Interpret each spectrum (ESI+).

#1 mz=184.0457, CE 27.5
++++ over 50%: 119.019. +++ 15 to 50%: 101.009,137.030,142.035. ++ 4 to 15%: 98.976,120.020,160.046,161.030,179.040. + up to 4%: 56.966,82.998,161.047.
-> Likely magnesium adduct ion: MgC6H10NO4+. (p = 0.63).

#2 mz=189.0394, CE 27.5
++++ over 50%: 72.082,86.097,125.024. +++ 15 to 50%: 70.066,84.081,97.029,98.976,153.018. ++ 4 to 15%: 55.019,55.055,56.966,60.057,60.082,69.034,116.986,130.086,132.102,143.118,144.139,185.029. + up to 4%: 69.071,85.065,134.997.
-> Mass differences fit 2 H2O to 153.018, CH2O2 + H2O to 125.024. Fragments with one fitting formula: 125.024 C6H5O3+, 97.029 C5H5O2+. No formula scored well. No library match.

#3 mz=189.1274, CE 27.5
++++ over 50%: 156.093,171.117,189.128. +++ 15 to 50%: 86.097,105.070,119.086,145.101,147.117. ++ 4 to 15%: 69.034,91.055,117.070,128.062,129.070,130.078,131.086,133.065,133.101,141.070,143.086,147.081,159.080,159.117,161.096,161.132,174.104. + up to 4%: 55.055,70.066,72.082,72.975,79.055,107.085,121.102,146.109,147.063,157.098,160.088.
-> Mass differences fit H2O to 171.117, CH2O to 159.117, C2H2O to 147.117, C3H6 to 147.081. Fragments with one fitting formula: 171.117 C13H15+, 159.117 C12H15+, 159.080 C11H11O+, 147.117 C11H15+, 145.101 C11H13+, 143.086 C11H11+, 133.101 C10H13+, 131.086 C10H11+, 129.070 C10H9+, 121.102 C9H13+, 119.086 C9H11+, 117.070 C9H9+, 107.085 C8H11+, 105.070 C8H9+, 91.055 C7H7+. No formula scored well. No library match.

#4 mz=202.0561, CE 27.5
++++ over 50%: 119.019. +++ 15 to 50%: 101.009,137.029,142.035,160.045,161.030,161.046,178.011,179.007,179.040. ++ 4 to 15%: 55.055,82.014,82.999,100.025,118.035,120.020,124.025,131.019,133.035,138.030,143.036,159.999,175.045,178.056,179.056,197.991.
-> Mass differences fit HCN to 175.045, C2H2O to 160.045, C2H4O2 to 142.035. No formula scored well. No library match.

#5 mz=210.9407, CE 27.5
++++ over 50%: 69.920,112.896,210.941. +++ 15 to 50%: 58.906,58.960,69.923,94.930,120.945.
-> Likely inorganic or metal-containing ion. (p = 0.65).

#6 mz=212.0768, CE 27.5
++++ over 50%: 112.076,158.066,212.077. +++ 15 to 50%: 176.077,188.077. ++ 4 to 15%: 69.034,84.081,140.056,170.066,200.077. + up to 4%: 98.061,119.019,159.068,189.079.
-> Mass differences fit C2H2O to 170.066. No formula scored well. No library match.

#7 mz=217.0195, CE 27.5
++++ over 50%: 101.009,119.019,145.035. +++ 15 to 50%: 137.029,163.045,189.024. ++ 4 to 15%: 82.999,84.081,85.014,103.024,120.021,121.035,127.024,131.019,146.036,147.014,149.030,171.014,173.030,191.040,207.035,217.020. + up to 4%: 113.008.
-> Mass differences fit CO to 189.024, C3H2O3 to 131.019. No formula scored well. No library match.

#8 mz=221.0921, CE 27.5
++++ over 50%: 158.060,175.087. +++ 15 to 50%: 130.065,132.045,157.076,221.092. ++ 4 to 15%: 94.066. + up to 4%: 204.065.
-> Tentatively Oxindolylalanine, NC(CC1C(=O)Nc2ccccc21)C(=O)O (C11H12N2O3, [M+H]+). Class: Indoles and derivatives. (p = 0.64).
Possible structures for C11H12N2O3 [M+H]+ (probability): Oxindolylalanine, NC(CC1C(=O)Nc2ccccc21)C(=O)O, p=0.64 | O=C(O)C1CC2c3ccccc3NOC2N1, p=0.04 | 2-(3-amino-2-oxo-3,4-dihydro-1H-quinolin-4-yl)acetic acid, NC1C(=O)Nc2ccccc2C1CC(=O)O, p=0.04 | O=C(O)C1CC2(O)c3ccccc3NC2N1, p=0.03 | something else, p=0.25
Peaks: 94.066 = C6H8N+ | 130.065 = C9H8N+ loss of C2H5NO3 | 132.045 = C8H6NO+ loss of C3H7NO2 | 157.076 = C10H9N2+ loss of CH2O2 + H2O | 158.060 = C10H8NO+ loss of CH5NO2 | 175.087 = C10H11N2O+ loss of CH2O2 | 221.092 = C11H13N2O3+ (precursor)

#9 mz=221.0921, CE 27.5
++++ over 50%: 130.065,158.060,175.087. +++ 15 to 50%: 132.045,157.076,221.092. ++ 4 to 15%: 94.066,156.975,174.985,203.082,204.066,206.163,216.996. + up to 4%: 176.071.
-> Tentatively Oxindolylalanine, NC(CC1C(=O)Nc2ccccc21)C(=O)O (C11H12N2O3, [M+H]+). (p = 0.63).
Possible structures for C11H12N2O3 [M+H]+ (probability): Oxindolylalanine, NC(CC1C(=O)Nc2ccccc21)C(=O)O, p=0.63 | O=C(O)C1CC2c3ccccc3NOC2N1, p=0.04 | 2-(3-amino-2-oxo-3,4-dihydro-1H-quinolin-4-yl)acetic acid, NC1C(=O)Nc2ccccc2C1CC(=O)O, p=0.04 | O=C(O)C1CC2(O)c3ccccc3NC2N1, p=0.03 | something else, p=0.26
Peaks: 94.066 = C6H8N+ | 130.065 = C9H8N+ loss of C2H5NO3 | 132.045 = C8H6NO+ loss of C3H7NO2 | 157.076 = C10H9N2+ loss of CH2O2 + H2O | 158.060 = C10H8NO+ loss of CH5NO2 | 175.087 = C10H11N2O+ loss of CH2O2 | 203.082 = C11H11N2O2+ loss of H2O | 204.066 = C11H10NO3+ loss of NH3 | 221.092 = C11H13N2O3+ (precursor)

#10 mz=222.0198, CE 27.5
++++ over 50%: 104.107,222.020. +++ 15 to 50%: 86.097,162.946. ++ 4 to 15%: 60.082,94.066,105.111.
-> Ion formula probably C5H13KNO4S+. The call may need more than this one scan. Some main peaks are unassigned, so the spectrum may be mixed.

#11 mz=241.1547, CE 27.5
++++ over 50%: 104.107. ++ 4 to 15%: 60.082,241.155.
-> Ion formula probably C12H21N2O3+. (p = 0.81).
Peaks: 60.082 = C3H10N+ | 104.107 = C5H14NO+ | 241.155 = C12H21N2O3+ (precursor)

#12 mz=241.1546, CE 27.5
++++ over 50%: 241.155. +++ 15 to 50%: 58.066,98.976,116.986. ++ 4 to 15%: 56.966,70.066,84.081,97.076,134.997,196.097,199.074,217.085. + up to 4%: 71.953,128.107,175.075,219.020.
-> Ion formula probably C12H21N2O3+. The call may need more than this one scan.

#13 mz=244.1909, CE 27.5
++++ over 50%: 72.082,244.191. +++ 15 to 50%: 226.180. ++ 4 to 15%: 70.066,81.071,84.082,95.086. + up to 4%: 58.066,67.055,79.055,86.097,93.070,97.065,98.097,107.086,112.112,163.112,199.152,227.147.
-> C13H26NO3+; most likely C13H25NO3 as [M+H]+. No structure assigned. (p = 0.72).
Peaks: 67.055 = C5H7+ | 70.066 = C4H8N+ | 72.082 = C4H10N+ | 79.055 = C6H7+ | 81.071 = C6H9+ | 84.082 = C5H10N+ | 95.086 = C7H11+ | 97.065 = C6H9O+ | 98.097 = C6H12N+ | 163.112 = C11H15O+ loss of C2H11NO2 | 226.180 = C13H24NO2+ loss of H2O | 244.191 = C13H26NO3+ (precursor)

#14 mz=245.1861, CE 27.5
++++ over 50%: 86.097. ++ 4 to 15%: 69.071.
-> Tentatively H-Leu-Ile-OH, CCC(C)C(NC(=O)C(N)CC(C)C)C(=O)O or a related isomer (C12H24N2O3, [M+H]+). Class: Carboxylic acids and derivatives. (p = 0.52).
Possible structures for C12H24N2O3 [M+H]+ (probability): Isoleucylisoleucine, CCC(C)C(N)C(=O)NC(C(=O)O)C(C)CC, p=0.06 | Leucylleucine, CC(C)CC(N)C(=O)NC(CC(C)C)C(=O)O, p=0.05 | H-Leu-Ile-OH, CCC(C)C(NC(=O)C(N)CC(C)C)C(=O)O, p=0.05 | H-Ile-Leu-OH, CCC(C)C(N)C(=O)NC(CC(C)C)C(=O)O, p=0.04 | something else, p=0.80
Peaks: 69.071 = C5H9+ | 86.097 = C5H12N+

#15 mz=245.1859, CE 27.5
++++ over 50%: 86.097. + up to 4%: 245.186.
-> Tentatively Leucylleucine, CC(C)CC(N)C(=O)NC(CC(C)C)C(=O)O or a related isomer (C12H24N2O3, [M+H]+). Class: Carboxylic acids and derivatives. (p = 0.53).
Possible structures for C12H24N2O3 [M+H]+ (probability): Leucylleucine, CC(C)CC(N)C(=O)NC(CC(C)C)C(=O)O, p=0.53 | H-Leu-Ile-OH, CCC(C)C(NC(=O)C(N)CC(C)C)C(=O)O, p=0.07 | H-Ile-Leu-OH, CCC(C)C(N)C(=O)NC(CC(C)C)C(=O)O, p=0.04 | something else, p=0.36
Peaks: 86.097 = C5H12N+ | 245.186 = C12H25N2O3+ (precursor)

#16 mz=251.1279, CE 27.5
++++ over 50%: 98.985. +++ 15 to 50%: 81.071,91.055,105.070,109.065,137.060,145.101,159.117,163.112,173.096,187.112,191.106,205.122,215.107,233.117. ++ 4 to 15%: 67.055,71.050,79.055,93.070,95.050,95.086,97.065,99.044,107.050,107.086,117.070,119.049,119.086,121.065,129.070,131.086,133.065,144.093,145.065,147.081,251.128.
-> Composition C14H19O4+; not identified further. (p = 1.00).
Peaks: 67.055 = C5H7+ | 71.050 = C4H7O+ | 79.055 = C6H7+ | 81.071 = C6H9+ | 91.055 = C7H7+ | 93.070 = C7H9+ | 95.050 = C6H7O+ | 95.086 = C7H11+ | 97.065 = C6H9O+ | 99.044 = C5H7O2+ | 105.070 = C8H9+ | 107.050 = C7H7O+ | 107.086 = C8H11+ | 109.065 = C7H9O+ | 117.070 = C9H9+ | 119.049 = C8H7O+ | 119.086 = C9H11+ | 121.065 = C8H9O+ | 129.070 = C10H9+ | 131.086 = C10H11+ | 133.065 = C9H9O+ | 137.060 = C8H9O2+ | 145.065 = C10H9O+ | 145.101 = C11H13+ | 147.081 = C10H11O+ | 159.117 = C12H15+ loss of C2H4O4 | 163.112 = C11H15O+ loss of C3H4O3 | 173.096 = C12H13O+ loss of C2H6O3 | 187.112 = C13H15O+ loss of CH2O2 + H2O | 191.106 = C12H15O2+ loss of C2H4O2 | 205.122 = C13H17O2+ loss of CH2O2 | 215.107 = C14H15O2+ loss of 2 H2O | 233.117 = C14H17O3+ loss of H2O | 251.128 = C14H19O4+ (precursor)
